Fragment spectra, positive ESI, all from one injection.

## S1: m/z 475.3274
57.0704;69.0 "C4H9+" | 67.0546;33.8 "C5H7+" |
69.0703;44.5 "C5H9+" | 71.0859;74.6 "C5H11+" |
81.0701;82.8 "C6H9+" | 83.0857;60.7 "C6H11+" |
85.0286;48.3 "C4H5O2+" | 85.1013;42.5 "C6H13+" |
89.0597;51.2 "C4H9O2+" | 95.0856;100.0 "C7H11+" |
97.1013;44.2 "C7H13+" | 107.0856;53.5 "C8H11+" |
109.1013;79.8 "C8H13+" | 123.1169;36.8 "C9H15+" |
127.0391;43.8 "C6H7O3+" | 163.1120;34.6 "C11H15O+" |
223.1330;46.9 "C13H19O3+" | 313.2734;96.0 "C19H37O3+ (loss of C6H10O5)"
Tentative composition C25H47O8+. (p = 0.76). RT = 5.3 min

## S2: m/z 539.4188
57.0704;13.8 "C4H9+" | 71.0859;12.5 "C5H11+" |
85.1014;8.4 "C6H13+" | 87.0442;5.6 "C4H7O2+" |
89.0598;100.0 "C4H9O2+" | 133.0860;49.6 "C6H13O3+" |
177.1123;12.7 "C8H17O4+"
Likely Octaethylene glycol monododecyl ether, CCCCCCCCCCCCOCCOCCOCCOCCOCCOCCOCCOCCO or a close isomer (C28H58O9, [M+H]+). Class: Organooxygen compounds. (p = 0.70). RT = 5.4 min.
Candidates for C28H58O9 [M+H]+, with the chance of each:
Octaethylene glycol monododecyl ether, CCCCCCCCCCCCOCCOCCOCCOCCOCCOCCOCCOCCO 0.70
other 0.30

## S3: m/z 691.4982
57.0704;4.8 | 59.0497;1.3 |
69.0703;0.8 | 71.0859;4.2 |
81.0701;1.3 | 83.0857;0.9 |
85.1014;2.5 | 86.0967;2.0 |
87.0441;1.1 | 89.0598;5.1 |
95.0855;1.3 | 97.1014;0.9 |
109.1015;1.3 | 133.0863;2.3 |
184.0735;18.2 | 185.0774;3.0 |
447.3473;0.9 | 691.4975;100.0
Low-mass fragments fit 133.0863 C6H13O3+, 109.1015 C8H13+, 95.0855 C7H11+, 89.0598 C4H9O2+, 87.0441 C4H7O2+, 86.0967 C5H12N+, 85.1014 C6H13+, 83.0857 C6H11+, 81.0701 C6H9+, 71.0859 C5H11+, 59.0497 C3H7O+, 57.0704 C4H9+. Commonly read as 89.0598 (polyethylene glycol unit), though other structures fit. Formula: undetermined. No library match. RT = 5.7 min

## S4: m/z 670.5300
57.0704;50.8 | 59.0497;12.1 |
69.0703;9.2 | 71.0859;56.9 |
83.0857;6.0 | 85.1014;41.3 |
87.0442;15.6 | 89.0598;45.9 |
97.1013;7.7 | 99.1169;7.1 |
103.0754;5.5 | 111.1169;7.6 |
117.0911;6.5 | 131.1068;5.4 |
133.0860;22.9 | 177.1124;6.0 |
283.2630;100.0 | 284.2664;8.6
Low-mass fragments fit 111.1169 C8H15+, 99.1169 C7H15+, 97.1013 C7H13+, 89.0598 C4H9O2+, 87.0442 C4H7O2+, 85.1014 C6H13+, 83.0857 C6H11+, 71.0859 C5H11+, 69.0703 C5H9+, 59.0497 C3H7O+, 57.0704 C4H9+. Commonly read as 89.0598 (polyethylene glycol unit), though other structures fit. Formula: undetermined. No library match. RT = 5.8 min

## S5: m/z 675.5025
57.0705;6.8 "C4H9+" | 59.0496;4.3 "C3H7O+" |
69.0702;4.1 "C5H9+" | 71.0859;9.3 "C5H11+" |
81.0701;4.7 "C6H9+" | 83.0857;4.6 "C6H11+" |
85.1015;4.5 "C6H13+" | 89.0600;10.9 |
95.0856;4.6 "C7H11+" | 97.1015;4.7 "C7H13+" |
109.1014;4.3 "C8H13+" | 121.1015;3.5 "C9H13+" |
133.0860;6.1 | 135.1170;4.0 "C10H15+" |
311.2577;17.2 | 312.2606;5.9 |
364.2611;3.9 "C22H36O4+•" | 675.5026;100.0 "C35H72NaO10+ precursor"
C35H72NaO10+; most likely C35H72O10 as [M+Na]+. No structure assigned. Class: Organooxygen compounds. Another ion of the same compound would help confirm this. (p = 0.88). RT = 5.9 min

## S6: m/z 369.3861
81.0701;5.8 "C6H9+" | 95.0856;6.0 "C7H11+" |
109.1015;5.7 "C8H13+" | 324.3262;100.0 "C21H42NO+ (loss of C2H7N)" |
325.3298;7.6 | 369.3843;72.3 "C23H49N2O+ precursor"
Likely Stearamidopropyl dimethylamine, CCCCCCCCCCCCCCCCCC(=O)NCCCN(C)C or a close isomer (C23H48N2O, [M+H]+). Class: Fatty Acyls. (p = 0.76). RT = 6.9 min.
Candidates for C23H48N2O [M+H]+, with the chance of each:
Stearamidopropyl dimethylamine, CCCCCCCCCCCCCCCCCC(=O)NCCCN(C)C 0.76
N-[3-(dimethylamino)propyl]-16-methylheptadecanamide, CC(C)CCCCCCCCCCCCCCC(=O)NCCCN(C)C 0.03
other 0.21

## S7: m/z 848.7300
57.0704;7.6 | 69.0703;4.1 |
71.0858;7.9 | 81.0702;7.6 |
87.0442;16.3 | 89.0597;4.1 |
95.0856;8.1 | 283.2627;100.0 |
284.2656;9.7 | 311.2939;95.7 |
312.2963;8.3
Low-mass fragments fit 95.0856 C7H11+, 87.0442 C4H7O2+, 81.0702 C6H9+, 71.0858 C5H11+, 57.0704 C4H9+. Formula: undetermined. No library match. RT = 7.3 min

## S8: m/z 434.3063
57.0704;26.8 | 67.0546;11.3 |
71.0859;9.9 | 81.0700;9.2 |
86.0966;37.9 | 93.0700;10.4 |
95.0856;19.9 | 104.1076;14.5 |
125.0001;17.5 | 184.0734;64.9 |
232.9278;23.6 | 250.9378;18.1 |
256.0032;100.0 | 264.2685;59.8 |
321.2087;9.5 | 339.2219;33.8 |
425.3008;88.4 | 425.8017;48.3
Low-mass fragments fit 104.1076 C5H14NO+, 95.0856 C7H11+, 93.0700 C7H9+, 86.0966 C5H12N+, 81.0700 C6H9+, 71.0859 C5H11+, 67.0546 C5H7+, 57.0704 C4H9+. Formula: undetermined. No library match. RT = 7.8 min

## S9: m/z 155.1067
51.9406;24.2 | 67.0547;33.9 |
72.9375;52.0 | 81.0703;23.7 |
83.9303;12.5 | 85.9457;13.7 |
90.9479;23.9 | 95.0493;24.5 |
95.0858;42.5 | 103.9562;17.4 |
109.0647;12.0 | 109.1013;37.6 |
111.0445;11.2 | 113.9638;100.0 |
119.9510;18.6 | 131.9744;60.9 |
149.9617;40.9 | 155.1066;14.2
C9H15O2+; most likely C9H14O2 as [M+H]+. No structure assigned. Some main peaks are unassigned, so the spectrum may be mixed. RT = 9.0 min

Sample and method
Organism or sample type: Homo sapiens
Acquired on: Q Exactive
This injection: extract: ethanol-water (9:1); method: C18 positive ESI, Q Exactive; material: vagina; clinical group: healthy
Study: Amerindians UrbanizationGradient
Keywords: feces, urine, skin, urban
MassIVE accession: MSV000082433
